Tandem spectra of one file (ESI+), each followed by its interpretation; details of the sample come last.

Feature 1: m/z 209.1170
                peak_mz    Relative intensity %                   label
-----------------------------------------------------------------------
                68.8829                       6
                68.9048                       5
                68.9106                       6
                68.9138                       5
                68.9314                       4
                68.9580                       4
                70.9212                       4
               128.0484                       4
               128.1187                       4
               135.0435                       9 C8H7O2+ (C4H10O lost)
               139.0385                      40  C7H7O3+ (C5H10 lost)
               143.0368                       5
               153.0543                     100   C8H9O3+ (C4H8 lost)
               191.7717                       4
ID: Best ion formula, uncertain: C12H17O3+. This spectrum alone may not be enough to confirm it. Eluted at 519 s.

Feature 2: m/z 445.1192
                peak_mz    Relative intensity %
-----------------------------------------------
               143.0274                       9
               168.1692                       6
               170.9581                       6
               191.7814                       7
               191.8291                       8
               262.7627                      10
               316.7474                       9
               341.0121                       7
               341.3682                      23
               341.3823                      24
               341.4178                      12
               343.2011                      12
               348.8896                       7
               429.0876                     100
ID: Likely siloxane background ion. This scan alone may not settle the call. Eluted at 124 s.

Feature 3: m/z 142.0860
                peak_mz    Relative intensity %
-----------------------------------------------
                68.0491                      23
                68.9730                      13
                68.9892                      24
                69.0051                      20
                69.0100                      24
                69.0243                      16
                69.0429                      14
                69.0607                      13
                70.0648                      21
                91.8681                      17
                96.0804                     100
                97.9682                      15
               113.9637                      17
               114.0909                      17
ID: The ion is C7H12NO2+. Much of the strong signal is not assigned to this ion. Eluted at 67 s.

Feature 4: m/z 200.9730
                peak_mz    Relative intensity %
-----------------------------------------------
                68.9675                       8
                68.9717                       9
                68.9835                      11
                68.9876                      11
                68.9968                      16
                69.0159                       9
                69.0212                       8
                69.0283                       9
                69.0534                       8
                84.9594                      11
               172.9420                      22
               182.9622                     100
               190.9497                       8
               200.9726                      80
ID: Likely inorganic or metal-containing ion. Eluted at 52 s.

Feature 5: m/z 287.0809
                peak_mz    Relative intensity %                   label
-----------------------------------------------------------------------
                68.9854                      11
                68.9961                       7                C3HO2+
                69.0023                      14
                69.0103                       6
                69.0164                      10
                69.0204                       7
                69.0320                       7
                69.0490                       9
                69.0668                       7
                91.8624                       8
                91.8834                       6
                91.9345                       6
               177.0670                     100 C7H14O3P+ (C2H7O3P lost)
               191.8582                       6
ID: Best ion formula, uncertain: C9H21O6P2+. This scan alone may not settle the call. Eluted at 69 s.
Structure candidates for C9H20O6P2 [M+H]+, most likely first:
- CCC1(COP(C)(=O)OC)COP(C)(=O)OC1, p=0.24
- not listed, p=0.76

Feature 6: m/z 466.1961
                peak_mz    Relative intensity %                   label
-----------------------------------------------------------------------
               128.0710                      14             C6H10NO2+
               128.0944                      16
               128.1090                      13
               143.0329                      17
               262.7774                      18
               285.1227                      70 C16H17N2O3+ (C9H11NO3 lost)
               304.1173                     100 C16H18NO5+ (C9H10N2O lost)
               307.6802                      13
               316.3286                      14
               343.2173                      14
               406.1748                      27 C23H24N3O4+ (C2H4O2 lost)
               448.1838                      53
               449.1693                      21 C25H25N2O6+ (NH3 lost)
               451.1770                      18
ID: Best ion formula, uncertain: C25H28N3O6+. This scan alone may not settle the call. Eluted at 497 s.
Structure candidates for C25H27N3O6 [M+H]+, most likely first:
- Uroerythrin, C=CC1=C(C)C(=O)N=C1C=c1[nH]c(=Cc2[nH]c(O)c(C)c2CCC(=O)O)c(CCC(=O)O)c1C, p=0.23
- C=CC1=C(C)C(=Cc2[nH]c(C=C3NC(=O)C(C)=C3CCC(=O)O)c(CCC(=O)O)c2C)NC1=O, p=0.18
- not listed, p=0.59

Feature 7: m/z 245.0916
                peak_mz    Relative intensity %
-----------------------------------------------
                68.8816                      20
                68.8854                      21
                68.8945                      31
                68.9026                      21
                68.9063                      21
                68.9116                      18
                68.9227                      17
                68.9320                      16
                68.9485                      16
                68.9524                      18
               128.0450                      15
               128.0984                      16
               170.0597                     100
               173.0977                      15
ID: Best ion formula, uncertain: C13H13N2O3+. This scan alone may not settle the call. Much of the strong signal is not assigned to this ion. Eluted at 428 s.

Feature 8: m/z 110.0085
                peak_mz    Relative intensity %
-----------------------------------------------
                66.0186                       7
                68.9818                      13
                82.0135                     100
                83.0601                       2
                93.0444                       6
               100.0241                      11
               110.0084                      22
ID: Reads as magnesium adduct ion (MgC3H4NO2+). Eluted at 52 s.

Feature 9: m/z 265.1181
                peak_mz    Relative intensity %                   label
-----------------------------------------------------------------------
                68.9114                       8
                68.9256                       4
                68.9278                       5
                68.9313                       6
                68.9337                       5
                68.9385                       5
                68.9579                       5
                68.9646                       7
               129.0655                      11 C5H9N2O2+ (C8H8O2 lost)
               130.0494                      97 C5H8NO3+ (piece *C(CCC(N)=O)C(=O)O)
               143.0275                       5
               219.1122                       4 C12H15N2O2+ (CH2O2 lost)
               247.1071                      47 C13H15N2O3+ (H2O lost)
               248.0911                     100 C13H14NO4+ (NH3 lost)
ID: Likely Phenylacetylglutamine, NC(=O)CCC(NC(=O)Cc1ccccc1)C(=O)O (C13H16N2O4, [M+H]+). Likely class: Carboxylic acids and derivatives. Eluted at 294 s.
Structure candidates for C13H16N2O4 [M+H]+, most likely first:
- Phenylacetylglutamine, NC(=O)CCC(NC(=O)Cc1ccccc1)C(=O)O, p=0.80
- not listed, p=0.20

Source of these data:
Organism: Homo sapiens
MS platform: LTQ Orbitrap
Study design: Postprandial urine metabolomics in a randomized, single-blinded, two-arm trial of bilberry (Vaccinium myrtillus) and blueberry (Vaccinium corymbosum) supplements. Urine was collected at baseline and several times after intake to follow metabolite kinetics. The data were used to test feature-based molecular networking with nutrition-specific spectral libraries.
Method: positive ionization, DDA, LTQ Orbitrap
Time: 240 min
Treatment: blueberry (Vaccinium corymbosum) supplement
Material: urine
Study: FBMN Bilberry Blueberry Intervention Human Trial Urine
